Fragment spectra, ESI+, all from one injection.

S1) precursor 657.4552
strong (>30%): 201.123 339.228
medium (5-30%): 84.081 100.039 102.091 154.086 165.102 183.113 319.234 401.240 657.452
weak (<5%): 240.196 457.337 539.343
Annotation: Low-mass fragments fit 165.102 C9H13N2O+, 102.091 C5H12NO+, 84.081 C5H10N+. Often a marker: 84.081 (lysine or pipecolate immonium); isomers are possible. Tentative formulas, best first: C32H61N6O8+ (100% of fragment height). Retention time: 6.4 min.

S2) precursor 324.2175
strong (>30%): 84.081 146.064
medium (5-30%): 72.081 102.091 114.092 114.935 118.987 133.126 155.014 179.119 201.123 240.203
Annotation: Ion C18H30NO4+, likely [M+H]+ of C18H29NO4; structure open. Retention time: 6.4 min.
Candidates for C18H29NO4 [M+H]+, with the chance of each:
  Guaiapate, COc1ccccc1OCCOCCOCCN1CCCCC1 (28%)
  CCOC(=O)c1c(C)ccc(C(C)C)c1OCC(O)CN(C)C (5%)
  something else (67%)

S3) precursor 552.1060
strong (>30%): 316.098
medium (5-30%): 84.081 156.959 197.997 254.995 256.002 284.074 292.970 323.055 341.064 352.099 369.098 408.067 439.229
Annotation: Low-mass fragments fit 84.081 C5H10N+. Retention time: 6.5 min.

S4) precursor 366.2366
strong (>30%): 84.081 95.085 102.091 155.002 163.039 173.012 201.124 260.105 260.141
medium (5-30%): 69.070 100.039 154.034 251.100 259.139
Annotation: Low-mass fragments fit 102.091 C5H12NO+, 95.085 C7H11+, 84.081 C5H10N+. Often a marker: 84.081 (lysine or pipecolate immonium); isomers are possible. Retention time: 6.5 min.

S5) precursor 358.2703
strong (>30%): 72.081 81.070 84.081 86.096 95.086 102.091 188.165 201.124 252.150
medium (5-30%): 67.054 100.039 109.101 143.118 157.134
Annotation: Tentative composition C18H36N3O4+. A better scan would help confirm this. Retention time: 6.5 min.
Candidates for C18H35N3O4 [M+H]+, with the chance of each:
  Ile-Ile-Ile, CCC(C)C(N)C(=O)NC(C(=O)NC(C(=O)O)C(C)CC)C(C)CC (9%)
  Leu-leu-leu, CC(C)CC(N)C(=O)NC(CC(C)C)C(=O)NC(CC(C)C)C(=O)O (6%)
  something else (85%)

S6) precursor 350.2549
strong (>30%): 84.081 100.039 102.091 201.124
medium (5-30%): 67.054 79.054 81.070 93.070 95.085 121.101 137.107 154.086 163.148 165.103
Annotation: Low-mass fragments fit 102.091 C5H12NO+, 100.039 C4H6NO2+, 84.081 C5H10N+. Often a marker: 84.081 (lysine or pipecolate immonium); isomers are possible. Retention time: 6.5 min.

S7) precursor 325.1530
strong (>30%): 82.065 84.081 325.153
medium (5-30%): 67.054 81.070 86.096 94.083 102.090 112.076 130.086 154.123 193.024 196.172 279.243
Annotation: Ion C14H26KN2O4+, likely [M+K]+ of C14H26N2O4; structure open. Likely class: Carboxylic acids and derivatives. This ion alone may not settle the call. Retention time: 6.5 min.

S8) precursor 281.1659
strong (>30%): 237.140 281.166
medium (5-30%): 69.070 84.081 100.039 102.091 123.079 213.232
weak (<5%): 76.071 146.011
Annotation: Low-mass fragments fit 102.091 C5H12NO+, 84.081 C5H10N+, 69.070 C5H9+. Often a marker: 84.081 (lysine or pipecolate immonium); isomers are possible. Tentative formulas, best first: C18H21N2O+ (57% of fragment height). Retention time: 6.5 min.

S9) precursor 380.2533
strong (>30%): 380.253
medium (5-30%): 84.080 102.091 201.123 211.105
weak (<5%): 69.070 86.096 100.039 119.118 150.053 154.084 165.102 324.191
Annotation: Precursor loses C4H8 to 324.191. Tentative composition C18H35N3NaO4+. This ion alone may not settle the call. Retention time: 6.6 min.

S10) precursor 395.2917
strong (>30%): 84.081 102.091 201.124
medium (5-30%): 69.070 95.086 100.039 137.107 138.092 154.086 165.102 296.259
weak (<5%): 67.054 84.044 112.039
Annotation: Tentative composition C22H39N2O4+. Retention time: 6.6 min.

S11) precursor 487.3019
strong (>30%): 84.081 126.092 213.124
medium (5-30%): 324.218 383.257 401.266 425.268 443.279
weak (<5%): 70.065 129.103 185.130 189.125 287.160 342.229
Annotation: Low-mass fragments fit 126.092 C7H12NO+, 84.081 C5H10N+. Often a marker: 84.081 (lysine or pipecolate immonium); isomers are possible. Retention time: 6.6 min.

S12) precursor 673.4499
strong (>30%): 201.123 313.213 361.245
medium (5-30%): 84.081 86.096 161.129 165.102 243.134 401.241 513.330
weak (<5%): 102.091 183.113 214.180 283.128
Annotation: Fragments: 513.330 C25H45N4O7+, 361.245 C16H33N4O5+, 201.123 C9H17N2O3+, 84.081 C5H10N+. Tentative composition C32H61N6O9+. Retention time: 6.6 min.

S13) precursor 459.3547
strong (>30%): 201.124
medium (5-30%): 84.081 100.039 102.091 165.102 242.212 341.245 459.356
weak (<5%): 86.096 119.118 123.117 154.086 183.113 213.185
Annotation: Low-mass fragments fit 165.102 C9H13N2O+, 102.091 C5H12NO+, 84.081 C5H10N+. Often a marker: 84.081 (lysine or pipecolate immonium); isomers are possible. Tentative formulas, best first: C23H47N4O5+ (98% of fragment height). The first would be C23H46N4O5 as [M+H]+. Retention time: 6.6 min.

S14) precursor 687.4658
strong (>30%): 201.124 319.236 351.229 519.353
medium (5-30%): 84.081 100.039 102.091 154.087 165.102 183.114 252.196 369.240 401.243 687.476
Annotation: Low-mass fragments fit 102.091 C5H12NO+, 100.039 C4H6NO2+, 84.081 C5H10N+. Often a marker: 84.081 (lysine or pipecolate immonium); isomers are possible. Tentative formulas, best first: C33H63N6O9+ (95% of fragment height). Retention time: 6.6 min.

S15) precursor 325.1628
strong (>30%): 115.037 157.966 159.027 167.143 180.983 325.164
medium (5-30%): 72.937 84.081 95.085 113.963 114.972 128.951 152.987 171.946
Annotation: Low-mass fragments fit 167.143 C11H19O+, 95.085 C7H11+, 84.081 C5H10N+. Often a marker: 84.081 (lysine or pipecolate immonium); isomers are possible. Retention time: 6.6 min.

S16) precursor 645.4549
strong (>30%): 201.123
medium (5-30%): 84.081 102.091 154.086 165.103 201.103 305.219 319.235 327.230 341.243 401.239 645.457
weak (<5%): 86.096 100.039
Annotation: Ion C31H61N6O8+, likely [M+H]+ of C31H60N6O8; structure open. Likely class: Fatty Acyls. Retention time: 6.6 min.
Candidates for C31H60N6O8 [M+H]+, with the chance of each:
  CC(C)CCCCC(=O)N(O)CCCCCNC(=O)CCC(=O)N(O)CCCCCNC(=O)CCC(=O)N(O)CCCCCN (in silico) (15%)
  something else (85%)

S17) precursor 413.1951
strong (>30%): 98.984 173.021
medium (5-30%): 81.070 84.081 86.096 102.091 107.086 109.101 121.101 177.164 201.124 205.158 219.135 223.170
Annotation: Low-mass fragments fit 121.101 C9H13+, 102.091 C5H12NO+, 84.081 C5H10N+. Often a marker: 84.081 (lysine or pipecolate immonium); isomers are possible. Retention time: 6.6 min.

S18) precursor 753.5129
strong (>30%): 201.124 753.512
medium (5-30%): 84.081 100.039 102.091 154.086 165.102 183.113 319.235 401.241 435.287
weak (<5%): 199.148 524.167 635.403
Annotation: Low-mass fragments fit 100.039 C4H6NO2+, 84.081 C5H10N+. Retention time: 6.6 min.

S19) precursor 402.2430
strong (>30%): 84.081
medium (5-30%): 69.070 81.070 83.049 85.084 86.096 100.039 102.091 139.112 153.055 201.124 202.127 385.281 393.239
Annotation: Low-mass fragments fit 153.055 C8H9O3+, 102.091 C5H12NO+, 84.081 C5H10N+. Often a marker: 84.081 (lysine or pipecolate immonium); isomers are possible. Tentative formulas, best first: C19H36N3O4S+ (68% of fragment height). Retention time: 6.6 min.

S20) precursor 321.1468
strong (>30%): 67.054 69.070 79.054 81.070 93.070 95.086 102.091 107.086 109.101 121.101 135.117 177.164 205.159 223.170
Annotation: Precursor loses H3PO4 to 223.170. Low-mass fragments fit 107.086 C8H11+, 93.070 C7H9+, 81.070 C6H9+. Retention time: 6.7 min.

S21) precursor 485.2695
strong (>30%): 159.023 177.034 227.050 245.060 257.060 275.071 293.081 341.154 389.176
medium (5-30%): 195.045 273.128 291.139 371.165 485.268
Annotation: Tentative formulas, best first: C32H37O4+ (100% of fragment height). Retention time: 6.7 min.

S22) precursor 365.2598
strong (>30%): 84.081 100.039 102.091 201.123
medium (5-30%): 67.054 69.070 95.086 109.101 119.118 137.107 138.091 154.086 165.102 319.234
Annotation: Low-mass fragments fit 102.091 C5H12NO+, 100.039 C4H6NO2+, 84.081 C5H10N+. Often a marker: 84.081 (lysine or pipecolate immonium); isomers are possible. Retention time: 6.7 min.

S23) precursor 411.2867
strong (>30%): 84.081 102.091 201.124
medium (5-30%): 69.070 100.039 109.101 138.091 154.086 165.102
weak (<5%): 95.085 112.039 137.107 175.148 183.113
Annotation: Tentative composition C22H39N2O5+. This ion alone may not settle the call. Retention time: 6.7 min.

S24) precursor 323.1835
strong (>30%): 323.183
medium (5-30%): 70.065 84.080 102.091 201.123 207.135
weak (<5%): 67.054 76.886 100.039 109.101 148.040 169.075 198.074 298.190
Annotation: Low-mass fragments fit 100.039 C4H6NO2+, 84.080 C5H10N+, 70.065 C4H8N+. Often a marker: 84.080 (lysine or pipecolate immonium), 70.065 (proline immonium); isomers are possible. Retention time: 6.7 min.

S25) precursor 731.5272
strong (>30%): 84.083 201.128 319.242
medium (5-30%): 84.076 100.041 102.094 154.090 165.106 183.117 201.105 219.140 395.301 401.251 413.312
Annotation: Main product ions: 319.242 C24H31+, 201.128 C14H17O+. Tentative composition C36H71N6O9+. Retention time: 6.7 min.

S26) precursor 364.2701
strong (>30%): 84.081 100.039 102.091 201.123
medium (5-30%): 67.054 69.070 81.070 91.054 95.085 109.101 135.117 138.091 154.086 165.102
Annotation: Low-mass fragments fit 100.039 C4H6NO2+, 91.054 C7H7+, 84.081 C5H10N+. Often a marker: 91.054 (benzyl or tropylium), 84.081 (lysine or pipecolate immonium); isomers are possible. Retention time: 6.7 min.

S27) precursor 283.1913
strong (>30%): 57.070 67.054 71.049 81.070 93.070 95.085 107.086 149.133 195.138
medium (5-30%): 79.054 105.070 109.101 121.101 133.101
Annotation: Tentative composition C16H27O4+. Retention time: 6.7 min.

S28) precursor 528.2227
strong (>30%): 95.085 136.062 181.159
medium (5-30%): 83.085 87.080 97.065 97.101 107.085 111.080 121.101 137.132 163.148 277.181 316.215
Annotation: Main product ions: 181.159 C12H21O+, 136.062 C5H6N5+, 95.085 C7H11+. Ion C22H35N5O8P+, likely [M+H]+ of C22H34N5O8P; structure open. Likely class: Imidazopyrimidines. Retention time: 6.7 min.
Candidates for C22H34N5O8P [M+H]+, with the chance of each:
  CC(C)(C)C(=O)OCOP(=O)(COC1(Cn2cnc3cnc(N)nc32)CC1)OCOC(=O)C(C)(C)C (38%)
  something else (62%)

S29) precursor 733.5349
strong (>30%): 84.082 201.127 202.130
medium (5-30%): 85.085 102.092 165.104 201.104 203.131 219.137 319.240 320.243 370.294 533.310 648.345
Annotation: Not annotated. Retention time: 6.8 min.

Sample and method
Organism or sample type: Streptomyces coelicolor
Instrument: Orbitrap ID-X
Preparation in this study: Culture extracts made by butanol extraction, XAD resin adsorption or methanol pellet extraction; non-targeted LC-MS/MS on an Orbitrap ID-X.
Method: Orbitrap ID-X LC-MS/MS
Extract: butanol
Study: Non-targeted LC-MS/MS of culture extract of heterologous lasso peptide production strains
